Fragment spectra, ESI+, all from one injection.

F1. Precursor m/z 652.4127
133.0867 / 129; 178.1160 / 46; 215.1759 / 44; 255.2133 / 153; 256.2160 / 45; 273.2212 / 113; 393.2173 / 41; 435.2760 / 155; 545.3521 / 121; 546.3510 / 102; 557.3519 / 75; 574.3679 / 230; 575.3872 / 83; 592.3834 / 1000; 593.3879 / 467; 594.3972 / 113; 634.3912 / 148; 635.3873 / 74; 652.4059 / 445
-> C35H58NO10+; most likely C35H57NO10 as [M+H]+. No structure assigned. Confidence 0.83. RT = 242 s.
Ranked candidates for C35H57NO10 [M+H]+: 21% CC(=O)OC1CC(CO)CNC12OC1CC3C4CCC5CC(OC6OC(CO)C(O)C(O)C6O)CCC5(C)C4CCC3(C)C1C2C (in silico); 79% other
Peak formulas, by exact mass: 255.2133 = C19H27+; 273.2212 = C19H29O+; 435.2760 = C25H39O6+; 545.3521 = C32H49O7+; 557.3519 = C33H49O7+ (loss of C2H9NO3); 574.3679 = C33H52NO7+ (loss of C2H6O3); 575.3872 = C34H55O7+ (loss of CH3NO3); 592.3834 = C33H54NO8+ (loss of C2H4O2); 594.3972 = C33H56NO8+ (loss of C2H2O2); 634.3912 = C35H56NO9+ (loss of H2O); 652.4059 = C35H58NO10+ (precursor)

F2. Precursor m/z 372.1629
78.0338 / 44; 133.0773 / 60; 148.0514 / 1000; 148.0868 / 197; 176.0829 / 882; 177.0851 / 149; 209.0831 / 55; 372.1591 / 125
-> Tentatively Trazodone, O=c1n(CCCN2CCN(c3cccc(Cl)c3)CC2)nc2ccccn12 (C19H22ClN5O, [M+H]+). Confidence 0.56. RT = 248 s.
Ranked candidates for C19H22ClN5O [M+H]+: 56% Trazodone, O=c1n(CCCN2CCN(c3cccc(Cl)c3)CC2)nc2ccccn12; 9% O=c1n(CCCN2CCN(c3ccc(Cl)cc3)CC2)nc2ccccn12; 4% O=c1n(CCCN2CCN(c3ccccc3Cl)CC2)nc2ccccn12; 31% other
Peak formulas, by exact mass: 78.0338 = C5H4N+; 372.1591 = C19H23ClN5O+ (precursor)

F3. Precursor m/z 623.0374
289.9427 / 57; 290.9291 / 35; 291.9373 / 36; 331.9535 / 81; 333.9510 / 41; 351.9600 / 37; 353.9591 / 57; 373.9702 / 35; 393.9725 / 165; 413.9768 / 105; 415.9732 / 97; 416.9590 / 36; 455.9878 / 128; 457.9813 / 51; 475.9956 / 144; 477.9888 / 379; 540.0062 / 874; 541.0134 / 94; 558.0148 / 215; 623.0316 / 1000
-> Likely inorganic or metal-containing ion. A better scan would help confirm this. Confidence 0.73. RT = 258 s

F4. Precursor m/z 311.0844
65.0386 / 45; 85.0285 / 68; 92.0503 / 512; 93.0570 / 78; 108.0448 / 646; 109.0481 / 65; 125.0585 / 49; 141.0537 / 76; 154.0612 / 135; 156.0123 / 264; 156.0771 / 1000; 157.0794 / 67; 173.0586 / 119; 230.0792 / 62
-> Tentatively Sulfadimethoxine, COc1cc(NS(=O)(=O)c2ccc(N)cc2)nc(OC)n1 (C12H14N4O4S, [M+H]+). A better scan would help confirm this. Confidence 0.62. RT = 260 s.
Ranked candidates for C12H14N4O4S [M+H]+: 62% Sulfadimethoxine, COc1cc(NS(=O)(=O)c2ccc(N)cc2)nc(OC)n1; 6% Sulfadoxine, COc1ncnc(NS(=O)(=O)c2ccc(N)cc2)c1OC; 5% sulphamoprine, COc1cc(OC)nc(NS(=O)(=O)c2ccc(N)cc2)n1; 27% other
Peak formulas, by exact mass: 65.0386 = C5H5+; 85.0285 = C4H5O2+; 92.0503 = C6H6N+; 108.0448 = C6H6NO+; 125.0585 = C7H9O2+; 141.0537 = C7H9O3+; 154.0612 = C6H8N3O2+; 156.0123 = C6H6NO2S+; 156.0771 = C6H10N3O2+

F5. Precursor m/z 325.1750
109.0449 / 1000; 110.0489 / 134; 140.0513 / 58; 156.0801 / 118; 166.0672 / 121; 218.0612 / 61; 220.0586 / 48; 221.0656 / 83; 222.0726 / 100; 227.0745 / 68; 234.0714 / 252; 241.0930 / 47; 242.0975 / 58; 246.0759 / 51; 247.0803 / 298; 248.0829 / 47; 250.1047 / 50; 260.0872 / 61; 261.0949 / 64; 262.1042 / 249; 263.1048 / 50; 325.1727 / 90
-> [M+H]+ of C20H21FN2O, probably Citalopram, CN(C)CCCC1(c2ccc(F)cc2)OCc2cc(C#N)ccc21. Class: Benzene and substituted derivatives. Confidence 0.86. RT = 272 s.
Ranked candidates for C20H21FN2O [M+H]+: 86% Citalopram, CN(C)CCCC1(c2ccc(F)cc2)OCc2cc(C#N)ccc21; 14% other
Peak formulas, by exact mass: 109.0449 = C7H6F+ fluorobenzyl; 140.0513 = C7H7FNO+; 166.0672 = C9H9FNO+; 222.0726 = C15H9FN+; 242.0975 = C15H13FNO+ (loss of C5H9N); 250.1047 = C17H13FN+ (loss of C3H9NO); 262.1042 = C18H13FN+ (loss of C2H9NO); 325.1727 = C20H22FN2O+ (precursor)

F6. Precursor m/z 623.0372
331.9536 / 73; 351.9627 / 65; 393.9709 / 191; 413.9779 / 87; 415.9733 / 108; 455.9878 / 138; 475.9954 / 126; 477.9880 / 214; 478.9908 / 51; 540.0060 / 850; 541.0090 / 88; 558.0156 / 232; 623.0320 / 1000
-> Likely inorganic or metal-containing ion. A better scan would help confirm this. Confidence 0.74. RT = 291 s

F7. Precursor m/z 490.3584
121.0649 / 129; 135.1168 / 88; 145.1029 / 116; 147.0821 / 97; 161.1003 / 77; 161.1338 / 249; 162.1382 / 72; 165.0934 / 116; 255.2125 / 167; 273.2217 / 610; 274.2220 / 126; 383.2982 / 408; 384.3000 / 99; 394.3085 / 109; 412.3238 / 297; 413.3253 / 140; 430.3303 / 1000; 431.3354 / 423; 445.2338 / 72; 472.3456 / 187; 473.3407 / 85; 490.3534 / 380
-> C29H48NO5+; most likely C29H47NO5 as [M+H]+. No structure assigned. A better scan would help confirm this. Confidence 0.85. RT = 293 s.
Ranked candidates for C29H47NO5 [M+H]+: 14% CC(=O)OC1CC(CO)CNC12OC1CC3C4CCC5CC(O)CCC5(C)C4CCC3(C)C1C2C (in silico); 86% other
Peak formulas, by exact mass: 121.0649 = C8H9O+; 135.1168 = C10H15+; 145.1029 = C11H13+; 147.0821 = C10H11O+; 161.1338 = C12H17+; 255.2125 = C19H27+; 273.2217 = C19H29O+; 383.2982 = C26H39O2+; 394.3085 = C27H40NO+ (loss of C2H8O4); 412.3238 = C27H42NO2+ (loss of C2H6O3); 430.3303 = C27H44NO3+ (loss of C2H4O2); 472.3456 = C29H46NO4+ (loss of H2O); 490.3534 = C29H48NO5+ (precursor)

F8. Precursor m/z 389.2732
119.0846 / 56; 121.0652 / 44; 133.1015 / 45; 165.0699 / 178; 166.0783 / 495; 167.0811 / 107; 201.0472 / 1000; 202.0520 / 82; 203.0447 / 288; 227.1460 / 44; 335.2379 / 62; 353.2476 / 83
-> Composition C24H37O4+; not identified further. A better scan would help confirm this. Much of the strong signal is not assigned to this ion. RT = 295 s

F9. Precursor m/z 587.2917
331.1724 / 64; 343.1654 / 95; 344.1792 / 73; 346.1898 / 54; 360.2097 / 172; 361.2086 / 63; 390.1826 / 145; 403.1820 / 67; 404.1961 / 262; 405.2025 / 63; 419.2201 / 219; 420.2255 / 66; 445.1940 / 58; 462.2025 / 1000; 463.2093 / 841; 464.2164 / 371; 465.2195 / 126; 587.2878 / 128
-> Ion formula probably C33H39N4O6+. Class: Tetrapyrroles and derivatives. Confidence 0.74. RT = 295 s.
Ranked candidates for C33H38N4O6 [M+H]+: 10% C=CC1=C(C)C(=O)NC1=CC1=NC(=Cc2[nH]c(CC3NC(=O)C(CC)=C3C)c(C)c2CCC(=O)O)C(CCC(=O)O)=C1C (in silico); 90% other
Peak formulas, by exact mass: 346.1898 = C22H24N3O+; 403.1820 = C21H27N2O6+; 445.1940 = C30H25N2O2+; 463.2093 = C28H31O6+; 587.2878 = C33H39N4O6+ (precursor)

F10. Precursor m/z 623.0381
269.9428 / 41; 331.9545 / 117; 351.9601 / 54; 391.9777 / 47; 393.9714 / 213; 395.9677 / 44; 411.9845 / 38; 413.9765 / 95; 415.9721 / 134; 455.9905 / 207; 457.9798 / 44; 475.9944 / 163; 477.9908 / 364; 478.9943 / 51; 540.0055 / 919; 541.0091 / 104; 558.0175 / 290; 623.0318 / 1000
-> Likely inorganic or metal-containing ion. A better scan would help confirm this. Confidence 0.69. RT = 323 s

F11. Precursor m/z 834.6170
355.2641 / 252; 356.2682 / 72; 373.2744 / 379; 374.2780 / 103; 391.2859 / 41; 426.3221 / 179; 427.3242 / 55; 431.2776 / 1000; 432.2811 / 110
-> Ion formula probably C48H84NO10+. This ion alone may not settle the call. Confidence 0.80. RT = 326 s.
Peak formulas, by exact mass: 355.2641 = C24H35O2+; 373.2744 = C24H37O3+; 391.2859 = C24H39O4+; 426.3221 = C24H44NO5+

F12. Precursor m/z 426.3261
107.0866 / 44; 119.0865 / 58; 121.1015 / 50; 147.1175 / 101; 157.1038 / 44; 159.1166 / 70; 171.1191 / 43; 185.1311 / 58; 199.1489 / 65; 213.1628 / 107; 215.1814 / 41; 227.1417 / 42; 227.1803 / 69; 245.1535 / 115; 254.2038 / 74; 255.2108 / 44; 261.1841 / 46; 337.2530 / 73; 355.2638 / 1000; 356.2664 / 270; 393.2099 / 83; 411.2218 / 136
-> Likely cholic acid, CC(CCC(=O)O)C1CCC2C3C(O)CC4CC(O)CCC4(C)C3CC(O)C12C or a close isomer (C24H40O5, [M+NH4]+). A better scan would help confirm this. Confidence 0.74. RT = 330 s.
Ranked candidates for C24H40O5 [M+NH4]+: 20% Muricholic acid, CC(CCC(=O)O)C1CCC2C3C(O)C(O)C4CC(O)CCC4(C)C3CCC12C; 8% cholic acid, CC(CCC(=O)O)C1CCC2C3C(O)CC4CC(O)CCC4(C)C3CC(O)C12C; 3% 1,3,12-Trihydroxycholan-24-oic acid, CC(CCC(=O)O)C1CCC2C3CCC4CC(O)CC(O)C4(C)C3CC(O)C12C; 69% other
Peak formulas, by exact mass: 107.0866 = C8H11+; 119.0865 = C9H11+; 121.1015 = C9H13+; 147.1175 = C11H15+; 159.1166 = C12H15+; 185.1311 = C14H17+; 199.1489 = C15H19+; 213.1628 = C16H21+; 215.1814 = C16H23+; 227.1417 = C16H19O+; 227.1803 = C17H23+; 337.2530 = C24H33O+ (loss of H11NO4); 355.2638 = C24H35O2+ (loss of H9NO3)

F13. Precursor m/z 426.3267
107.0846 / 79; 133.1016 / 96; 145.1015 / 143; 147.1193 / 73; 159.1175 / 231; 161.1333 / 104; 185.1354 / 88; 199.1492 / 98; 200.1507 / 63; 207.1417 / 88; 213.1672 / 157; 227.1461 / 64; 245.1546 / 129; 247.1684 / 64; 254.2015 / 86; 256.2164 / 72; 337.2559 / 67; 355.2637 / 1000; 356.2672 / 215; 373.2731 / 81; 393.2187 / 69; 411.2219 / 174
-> Likely cholic acid, CC(CCC(=O)O)C1CCC2C3C(O)CC4CC(O)CCC4(C)C3CC(O)C12C or a close isomer (C24H40O5, [M+NH4]+). A better scan would help confirm this. Confidence 0.74. RT = 333 s.
Ranked candidates for C24H40O5 [M+NH4]+: 20% Muricholic acid, CC(CCC(=O)O)C1CCC2C3C(O)C(O)C4CC(O)CCC4(C)C3CCC12C; 8% cholic acid, CC(CCC(=O)O)C1CCC2C3C(O)CC4CC(O)CCC4(C)C3CC(O)C12C; 3% 1,3,12-Trihydroxycholan-24-oic acid, CC(CCC(=O)O)C1CCC2C3CCC4CC(O)CC(O)C4(C)C3CC(O)C12C; 69% other
Peak formulas, by exact mass: 107.0846 = C8H11+; 133.1016 = C10H13+; 145.1015 = C11H13+; 159.1175 = C12H15+; 161.1333 = C12H17+; 199.1492 = C15H19+; 337.2559 = C24H33O+ (loss of H11NO4); 355.2637 = C24H35O2+ (loss of H9NO3); 373.2731 = C24H37O3+ (loss of 2 H2O + NH3)

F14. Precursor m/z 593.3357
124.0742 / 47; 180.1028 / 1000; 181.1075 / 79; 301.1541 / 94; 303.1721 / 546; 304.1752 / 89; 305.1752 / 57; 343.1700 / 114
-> Tentatively Urobilinogen, CCC1=C(C)C(Cc2[nH]c(Cc3[nH]c(CC4NC(=O)C(C)=C4CC)c(C)c3CCC(=O)O)c(CCC(=O)O)c2C)NC1=O (C33H44N4O6, [M+H]+). Class: Tetrapyrroles and derivatives. Confidence 0.64. RT = 341 s.
Ranked candidates for C33H44N4O6 [M+H]+: 64% Urobilinogen, CCC1=C(C)C(Cc2[nH]c(Cc3[nH]c(CC4NC(=O)C(C)=C4CC)c(C)c3CCC(=O)O)c(CCC(=O)O)c2C)NC1=O; 6% CCC1=C(C)C(Cc2[nH]c(Cc3[nH]c(CC4NC(=O)C(CC)=C4C)c(C)c3CCC(=O)O)c(CCC(=O)O)c2C)NC1=O; 30% other
Peak formulas, by exact mass: 180.1028 = C10H14NO2+; 301.1541 = C17H21N2O3+; 343.1700 = C24H23O2+

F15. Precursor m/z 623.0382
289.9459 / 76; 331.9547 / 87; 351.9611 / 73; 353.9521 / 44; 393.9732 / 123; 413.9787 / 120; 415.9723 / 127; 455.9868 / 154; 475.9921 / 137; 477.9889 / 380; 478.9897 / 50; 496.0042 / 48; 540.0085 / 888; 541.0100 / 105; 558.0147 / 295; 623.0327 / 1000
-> Likely inorganic or metal-containing ion. A better scan would help confirm this. Confidence 0.70. RT = 386 s

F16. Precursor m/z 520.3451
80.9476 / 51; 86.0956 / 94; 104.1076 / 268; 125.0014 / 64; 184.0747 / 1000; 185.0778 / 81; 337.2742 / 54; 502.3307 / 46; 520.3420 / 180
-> C26H51NO7P+; most likely C26H50NO7P as [M+H]+. No structure assigned. Class: Glycerophospholipids. Confidence 0.96. RT = 387 s.
Peak formulas, by exact mass: 86.0956 = C5H12N+; 104.1076 = C5H14NO+; 125.0014 = C2H6O4P+; 337.2742 = C21H37O3+; 502.3307 = C26H49NO6P+ (loss of H2O); 520.3420 = C26H51NO7P+ (precursor)

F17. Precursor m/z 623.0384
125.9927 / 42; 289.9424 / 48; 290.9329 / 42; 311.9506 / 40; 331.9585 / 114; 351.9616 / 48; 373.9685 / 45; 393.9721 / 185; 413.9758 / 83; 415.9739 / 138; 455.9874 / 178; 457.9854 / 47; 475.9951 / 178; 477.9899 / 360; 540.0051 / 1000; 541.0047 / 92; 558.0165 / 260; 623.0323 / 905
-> Likely inorganic or metal-containing ion. A better scan would help confirm this. Confidence 0.68. RT = 417 s

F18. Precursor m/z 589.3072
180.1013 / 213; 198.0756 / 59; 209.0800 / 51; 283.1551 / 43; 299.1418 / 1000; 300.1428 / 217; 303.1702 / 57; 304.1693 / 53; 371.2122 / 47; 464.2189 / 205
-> [M+H]+ of C33H40N4O6; a weak lead is C=CC1=C(C)C(Cc2[nH]c(Cc3[nH]c(C=C4NC(=O)C(C)=C4CC)c(C)c3CCC(=O)O)c(CCC(=O)O)c2C)NC1=O or something close to it. Confidence 0.51. RT = 428 s.
Peak formulas, by exact mass: 180.1013 = C10H14NO2+; 198.0756 = C9H12NO4+; 303.1702 = C17H23N2O3+; 304.1693 = C21H22NO+; 371.2122 = C25H27N2O+

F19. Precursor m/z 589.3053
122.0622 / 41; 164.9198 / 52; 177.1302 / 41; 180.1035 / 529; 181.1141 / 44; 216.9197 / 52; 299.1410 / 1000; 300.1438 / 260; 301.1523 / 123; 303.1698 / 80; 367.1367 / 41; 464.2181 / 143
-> [M+H]+ of C33H40N4O6; a weak lead is C=CC1=C(C)C(Cc2[nH]c(Cc3[nH]c(C=C4NC(=O)C(C)=C4CC)c(C)c3CCC(=O)O)c(CCC(=O)O)c2C)NC1=O or something close to it. Class: Tetrapyrroles and derivatives. Confidence 0.51. RT = 429 s.
Peak formulas, by exact mass: 180.1035 = C10H14NO2+; 303.1698 = C17H23N2O3+

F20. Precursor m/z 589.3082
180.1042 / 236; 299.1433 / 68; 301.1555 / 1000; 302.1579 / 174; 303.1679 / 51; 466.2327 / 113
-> C33H41N4O6+; most likely C33H40N4O6 as [M+H]+. No structure assigned. Confidence 0.96. RT = 435 s.
Ranked candidates for C33H40N4O6 [M+H]+: 30% C=CC1=C(C)C(Cc2[nH]c(Cc3[nH]c(CC4NC(=O)C(C)=C4C=C)c(C)c3CCC(=O)O)c(CCC(=O)O)c2C)NC1=O; 3% C=CC1=C(C)C(Cc2[nH]c(Cc3[nH]c(CC4NC(=O)C(C=C)=C4C)c(C)c3CCC(=O)O)c(CCC(=O)O)c2C)NC1=O (in silico); 67% other
Peak formulas, by exact mass: 299.1433 = C22H19O+

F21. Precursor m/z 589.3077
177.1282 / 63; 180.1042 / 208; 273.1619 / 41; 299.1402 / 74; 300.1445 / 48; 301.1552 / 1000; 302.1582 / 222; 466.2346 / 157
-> C33H41N4O6+; most likely C33H40N4O6 as [M+H]+. No structure assigned. Confidence 0.95. RT = 436 s.
Ranked candidates for C33H40N4O6 [M+H]+: 30% C=CC1=C(C)C(Cc2[nH]c(Cc3[nH]c(CC4NC(=O)C(C)=C4C=C)c(C)c3CCC(=O)O)c(CCC(=O)O)c2C)NC1=O; 3% C=CC1=C(C)C(Cc2[nH]c(Cc3[nH]c(CC4NC(=O)C(C=C)=C4C)c(C)c3CCC(=O)O)c(CCC(=O)O)c2C)NC1=O (in silico); 67% other
Peak formulas, by exact mass: 177.1282 = C12H17O+; 300.1445 = C14H22NO6+

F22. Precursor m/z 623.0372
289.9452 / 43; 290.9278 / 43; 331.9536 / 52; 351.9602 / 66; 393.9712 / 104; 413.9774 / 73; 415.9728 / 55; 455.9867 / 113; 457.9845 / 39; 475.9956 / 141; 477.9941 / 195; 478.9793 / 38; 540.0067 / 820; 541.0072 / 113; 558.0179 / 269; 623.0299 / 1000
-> Likely inorganic or metal-containing ion. A better scan would help confirm this. Confidence 0.74. RT = 446 s

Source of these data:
Organism: Homo sapiens
Mass spectrometer: maXis
Study design: Stool and serum metabolomes of patients with inflammatory bowel disease (Crohn's disease, ulcerative colitis) and healthy controls were profiled by untargeted LC-MS/MS. The design compares disease groups and sample types to find molecular signatures of Crohn's disease location and severity.
Material: feces
Clinical group: Crohn's disease
Title: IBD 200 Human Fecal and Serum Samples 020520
